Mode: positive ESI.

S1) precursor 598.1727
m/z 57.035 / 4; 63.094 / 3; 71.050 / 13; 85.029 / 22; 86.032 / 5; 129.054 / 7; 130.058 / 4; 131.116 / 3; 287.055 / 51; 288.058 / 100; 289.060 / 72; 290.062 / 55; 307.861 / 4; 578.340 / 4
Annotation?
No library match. Candidate ion formulas, none certain: C30H32NO10S+, score 0.13. Fragments with one fitting formula: 85.029 C4H5O2+, 71.050 C4H7O+. RT 4.6 min.

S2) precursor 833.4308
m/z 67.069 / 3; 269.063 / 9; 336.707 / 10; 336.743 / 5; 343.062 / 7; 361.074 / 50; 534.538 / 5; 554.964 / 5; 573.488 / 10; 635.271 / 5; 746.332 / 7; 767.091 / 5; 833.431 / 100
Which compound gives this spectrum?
Best ion formula, uncertain: C42H66NaO15+. RT 6.4 min.
Peaks:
269.063 C10H14NaO7+
361.074 C12H18NaO11+
833.431 C42H66NaO15+ (precursor)
Possible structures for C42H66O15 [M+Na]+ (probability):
CC1(C)CCC2(C(=O)O)CCC3(C)C(=CCC4C5(C)CCC(OC6OC(C(=O)O)C(O)C(O)C6OC6OC(CO)C(O)C(O)C6O)C(C)(CO)C5CCC43C)C2C1 (0.11)
CC1(C)CCC2(C(=O)OC3OC(CO)C(O)C(OC4OC(C(=O)O)C(O)C(O)C4O)C3O)CCC3(C)C(=CCC4C5(C)CCC(O)C(C)(CO)C5CCC43C)C2C1 (0.04)
Azukisaponin III, CC1(C(=O)O)CCC2(C)CCC3(C)C(=CCC4C5(C)CCC(OC6OC(C(=O)O)C(O)C(O)C6OC6OC(CO)C(O)C(O)C6O)C(C)(CO)C5CCC43C)C2C1 (0.04)
not listed (0.81)

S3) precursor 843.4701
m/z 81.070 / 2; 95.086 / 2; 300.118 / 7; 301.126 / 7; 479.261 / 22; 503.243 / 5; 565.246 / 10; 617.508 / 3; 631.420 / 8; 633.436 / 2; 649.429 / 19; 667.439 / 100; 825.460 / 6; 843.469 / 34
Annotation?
Best ion formula, uncertain: C45H72KO12+. This ion alone may not settle the call. RT 7.8 min.
Peaks:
479.261 C21H44KO9+
503.243 C26H40KO7+
825.460 C45H70KO11+ loss of H2O
843.469 C45H72KO12+ (precursor)

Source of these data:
Sample origin: Hylodesmum glutinosum
MS platform: Orbitrap Fusion
Study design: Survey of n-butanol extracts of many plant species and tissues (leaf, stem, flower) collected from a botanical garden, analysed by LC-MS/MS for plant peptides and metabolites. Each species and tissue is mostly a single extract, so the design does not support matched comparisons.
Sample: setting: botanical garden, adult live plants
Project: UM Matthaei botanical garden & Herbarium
